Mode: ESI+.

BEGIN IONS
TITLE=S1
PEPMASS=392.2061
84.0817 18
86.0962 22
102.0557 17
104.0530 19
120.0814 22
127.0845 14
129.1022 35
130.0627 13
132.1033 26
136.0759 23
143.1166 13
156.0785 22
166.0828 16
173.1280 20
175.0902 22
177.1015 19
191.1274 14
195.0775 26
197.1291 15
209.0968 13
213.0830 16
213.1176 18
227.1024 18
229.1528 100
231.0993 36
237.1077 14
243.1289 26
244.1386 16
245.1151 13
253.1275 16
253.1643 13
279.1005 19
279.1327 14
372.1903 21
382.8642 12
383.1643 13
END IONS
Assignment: Small ions: 173.1280 C8H17N2O2+, 136.0759 C8H10NO+, 129.1022 C6H13N2O+, 86.0962 C5H12N+. Commonly read as 136.0759 (tyrosine immonium), 86.0962 (leucine or isoleucine immonium), though other structures fit. Observed at 171 s.

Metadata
Organism: Homo sapiens
Acquired on: maXis
Study design: Longitudinal sputum samples from six adults with cystic fibrosis were collected over about a year through stable periods, exacerbations and antibiotic treatment. The study examines how the microbiome and metabolome change over time and across disease states.
Material: sputum
Clinical group: cystic fibrosis
Method: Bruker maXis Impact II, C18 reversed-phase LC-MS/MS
Extract: ethyl acetate and methanol
Data set: Longitudinal CF Sputum Samples
Tags: Cystic Fibrosis
MassIVE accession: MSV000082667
